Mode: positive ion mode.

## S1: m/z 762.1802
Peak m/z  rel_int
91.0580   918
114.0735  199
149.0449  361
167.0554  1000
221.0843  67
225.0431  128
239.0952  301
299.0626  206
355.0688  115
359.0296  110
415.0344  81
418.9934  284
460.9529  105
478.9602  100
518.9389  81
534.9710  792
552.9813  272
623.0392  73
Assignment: Reads as siloxane background ion. This scan alone may not settle the call. RT 748 s.

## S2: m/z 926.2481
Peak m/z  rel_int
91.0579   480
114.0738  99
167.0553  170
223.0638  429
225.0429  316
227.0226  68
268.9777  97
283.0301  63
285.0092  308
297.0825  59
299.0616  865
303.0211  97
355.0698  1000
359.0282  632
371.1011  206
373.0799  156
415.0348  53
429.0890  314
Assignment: Reads as siloxane background ion. RT 770 s.

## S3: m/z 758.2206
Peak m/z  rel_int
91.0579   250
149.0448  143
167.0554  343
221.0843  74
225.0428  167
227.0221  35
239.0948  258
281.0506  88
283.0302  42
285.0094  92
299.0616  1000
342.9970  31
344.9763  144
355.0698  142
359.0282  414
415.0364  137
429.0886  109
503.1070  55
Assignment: Reads as siloxane background ion. RT 779 s.

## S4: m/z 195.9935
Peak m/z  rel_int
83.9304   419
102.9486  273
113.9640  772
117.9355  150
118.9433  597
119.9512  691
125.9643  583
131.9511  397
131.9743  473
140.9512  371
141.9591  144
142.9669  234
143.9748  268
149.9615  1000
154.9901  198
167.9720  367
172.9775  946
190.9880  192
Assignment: Reads as inorganic or metal-containing ion. RT 788 s.

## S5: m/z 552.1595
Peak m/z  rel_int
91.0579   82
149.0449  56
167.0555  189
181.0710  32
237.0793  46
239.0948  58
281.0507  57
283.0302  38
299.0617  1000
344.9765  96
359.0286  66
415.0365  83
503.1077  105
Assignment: Reads as siloxane background ion. RT 781 s.

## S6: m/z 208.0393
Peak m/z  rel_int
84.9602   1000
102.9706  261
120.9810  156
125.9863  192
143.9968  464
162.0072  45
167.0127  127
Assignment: Likely calcium adduct ion: CaC7H10N3O2+. RT 788 s.

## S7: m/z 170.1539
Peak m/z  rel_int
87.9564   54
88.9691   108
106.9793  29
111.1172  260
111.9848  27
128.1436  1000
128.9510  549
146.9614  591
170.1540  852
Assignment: Best ion formula, uncertain: C10H20NO+. RT 788 s.
Fragment ions: 170.1540: C10H20NO+ (precursor) | 128.1436: C8H18N+ (C2H2O lost) | 111.1172: C8H15+ (C2H5NO lost)

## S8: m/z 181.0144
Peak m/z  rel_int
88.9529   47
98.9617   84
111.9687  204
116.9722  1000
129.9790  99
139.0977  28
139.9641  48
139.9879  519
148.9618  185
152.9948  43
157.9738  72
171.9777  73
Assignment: Reads as inorganic or metal-containing ion. RT 786 s.

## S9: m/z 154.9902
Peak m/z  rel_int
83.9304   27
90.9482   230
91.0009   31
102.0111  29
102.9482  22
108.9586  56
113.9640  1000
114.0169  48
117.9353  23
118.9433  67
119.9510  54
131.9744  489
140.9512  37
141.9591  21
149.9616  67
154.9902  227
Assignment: Reads as inorganic or metal-containing ion. RT 787 s.

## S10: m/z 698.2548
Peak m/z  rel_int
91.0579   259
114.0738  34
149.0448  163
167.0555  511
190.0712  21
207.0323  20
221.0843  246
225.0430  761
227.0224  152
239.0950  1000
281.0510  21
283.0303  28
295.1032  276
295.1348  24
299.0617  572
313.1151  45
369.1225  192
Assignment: Reads as siloxane background ion. RT 752 s.

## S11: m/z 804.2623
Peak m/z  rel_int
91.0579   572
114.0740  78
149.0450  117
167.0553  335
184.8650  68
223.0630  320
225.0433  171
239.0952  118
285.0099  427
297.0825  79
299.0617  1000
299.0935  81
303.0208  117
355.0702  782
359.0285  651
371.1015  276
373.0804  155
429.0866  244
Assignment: Reads as siloxane background ion. RT 756 s.

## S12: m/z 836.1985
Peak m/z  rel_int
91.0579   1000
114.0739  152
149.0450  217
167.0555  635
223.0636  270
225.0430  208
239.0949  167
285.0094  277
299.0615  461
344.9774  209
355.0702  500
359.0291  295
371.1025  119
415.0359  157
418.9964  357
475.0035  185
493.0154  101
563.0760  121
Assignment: Reads as siloxane background ion. RT 763 s.

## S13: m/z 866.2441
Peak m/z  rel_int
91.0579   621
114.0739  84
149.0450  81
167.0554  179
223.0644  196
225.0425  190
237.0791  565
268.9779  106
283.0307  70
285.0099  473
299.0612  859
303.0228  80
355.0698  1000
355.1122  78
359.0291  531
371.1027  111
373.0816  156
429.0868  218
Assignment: Reads as siloxane background ion. RT 780 s.

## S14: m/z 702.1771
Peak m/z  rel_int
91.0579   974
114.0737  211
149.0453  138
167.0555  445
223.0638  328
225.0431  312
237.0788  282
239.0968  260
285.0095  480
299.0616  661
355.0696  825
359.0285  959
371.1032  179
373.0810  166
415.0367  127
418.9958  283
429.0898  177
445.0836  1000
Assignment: Reads as siloxane background ion. RT 749 s.

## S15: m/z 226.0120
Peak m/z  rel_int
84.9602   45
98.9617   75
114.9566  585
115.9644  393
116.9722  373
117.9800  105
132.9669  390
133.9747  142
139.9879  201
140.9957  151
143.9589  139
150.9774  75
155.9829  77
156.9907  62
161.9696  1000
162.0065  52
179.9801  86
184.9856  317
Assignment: Reads as inorganic or metal-containing ion. RT 787 s.

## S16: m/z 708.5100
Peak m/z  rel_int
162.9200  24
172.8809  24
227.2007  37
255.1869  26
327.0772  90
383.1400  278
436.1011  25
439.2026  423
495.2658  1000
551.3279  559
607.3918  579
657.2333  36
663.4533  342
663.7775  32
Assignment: Neutral losses: C2H7N to 663.4533. Candidate ion formulas, none certain: C46H66N3O3+, score 0.28. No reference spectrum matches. RT 783 s.

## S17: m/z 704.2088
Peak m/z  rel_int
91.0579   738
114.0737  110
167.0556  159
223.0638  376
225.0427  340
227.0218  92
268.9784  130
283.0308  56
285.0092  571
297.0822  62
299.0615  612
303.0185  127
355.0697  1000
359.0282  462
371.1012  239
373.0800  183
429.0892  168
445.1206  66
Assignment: Reads as siloxane background ion. RT 769 s.

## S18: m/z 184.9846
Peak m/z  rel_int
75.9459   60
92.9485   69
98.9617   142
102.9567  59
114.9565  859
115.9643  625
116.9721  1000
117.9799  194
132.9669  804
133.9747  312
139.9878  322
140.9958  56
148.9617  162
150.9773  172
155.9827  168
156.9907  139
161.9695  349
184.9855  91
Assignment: Reads as inorganic or metal-containing ion. RT 785 s.

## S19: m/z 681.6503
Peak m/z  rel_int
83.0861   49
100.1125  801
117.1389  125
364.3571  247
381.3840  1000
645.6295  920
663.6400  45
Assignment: Tentatively CCCCCCC(O)CCCCCCCCCCC(=O)NCCCCCCNC(=O)CCCCCCCCCCC(O)CCCCCC or a related isomer (C42H84N2O4, [M+H]+). Class: Fatty Acyls. RT 751 s.
Fragment ions: 663.6400: C42H83N2O3+ (H2O lost) | 645.6295: C42H81N2O2+ (2 H2O lost) | 381.3840: C24H49N2O+ | 364.3571: C24H46NO+ | 117.1389: C6H17N2+ | 100.1125: C6H14N+ | 83.0861: C6H11+
Chance of each structure for C42H84N2O4 [M+H]+: 59% CCCCCCC(O)CCCCCCCCCCC(=O)NCCCCCCNC(=O)CCCCCCCCCCC(O)CCCCCC | 41% none of these

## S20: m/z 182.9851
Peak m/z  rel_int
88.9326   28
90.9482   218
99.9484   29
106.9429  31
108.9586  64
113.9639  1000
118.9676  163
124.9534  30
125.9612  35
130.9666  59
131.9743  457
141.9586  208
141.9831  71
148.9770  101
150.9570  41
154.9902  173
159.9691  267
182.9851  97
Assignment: Likely iron adduct ion: FeC5H7N2O2+. RT 786 s.

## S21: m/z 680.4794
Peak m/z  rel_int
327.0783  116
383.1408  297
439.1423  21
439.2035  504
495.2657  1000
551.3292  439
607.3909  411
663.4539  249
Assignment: [M+NH4]+ of C42H63O4P, probably Tris(2,4-di-tert-butylphenyl)phosphate, CC(C)(C)c1ccc(OP(=O)(Oc2ccc(C(C)(C)C)cc2C(C)(C)C)Oc2ccc(C(C)(C)C)cc2C(C)(C)C)c(C(C)(C)C)c1. Class: Organic phosphoric acids and derivatives. RT 784 s.
Fragment ions: 663.4539: C42H64O4P+ (NH3 lost) | 607.3909: C38H56O4P+ (C4H11N lost) | 551.3292: C34H48O4P+ | 495.2657: C30H40O4P+ | 439.2035: C26H32O4P+ | 383.1408: C22H24O4P+ | 327.0783: C18H16O4P+
Chance of each structure for C42H63O4P [M+NH4]+: 84% Tris(2,4-di-tert-butylphenyl)phosphate, CC(C)(C)c1ccc(OP(=O)(Oc2ccc(C(C)(C)C)cc2C(C)(C)C)Oc2ccc(C(C)(C)C)cc2C(C)(C)C)c(C(C)(C)C)c1 | 16% none of these

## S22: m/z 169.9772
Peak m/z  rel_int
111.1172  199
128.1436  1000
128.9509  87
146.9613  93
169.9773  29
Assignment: Reads as inorganic or metal-containing ion. RT 786 s.

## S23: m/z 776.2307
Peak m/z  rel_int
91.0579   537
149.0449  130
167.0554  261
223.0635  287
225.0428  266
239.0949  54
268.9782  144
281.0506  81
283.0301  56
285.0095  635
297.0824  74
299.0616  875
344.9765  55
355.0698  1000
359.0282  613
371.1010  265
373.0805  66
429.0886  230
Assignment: Reads as siloxane background ion. RT 757 s.

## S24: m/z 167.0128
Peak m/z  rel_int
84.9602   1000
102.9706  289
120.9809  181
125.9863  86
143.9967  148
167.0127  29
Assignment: Reads as inorganic or metal-containing ion. RT 787 s.

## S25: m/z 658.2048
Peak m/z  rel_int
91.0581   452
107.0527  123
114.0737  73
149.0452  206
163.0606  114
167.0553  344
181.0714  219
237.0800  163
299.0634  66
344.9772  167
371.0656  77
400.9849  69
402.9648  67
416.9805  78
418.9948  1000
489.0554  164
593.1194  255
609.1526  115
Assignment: Small ions: 163.0606 C6H11O5+, 149.0452 C5H9O5+. Formula: undetermined. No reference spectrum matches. RT 760 s.

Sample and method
Acquired on: Q Exactive
Method: acidic mobile phase
Run type: pooled QC
Dataset: 2D-DOM I
MassIVE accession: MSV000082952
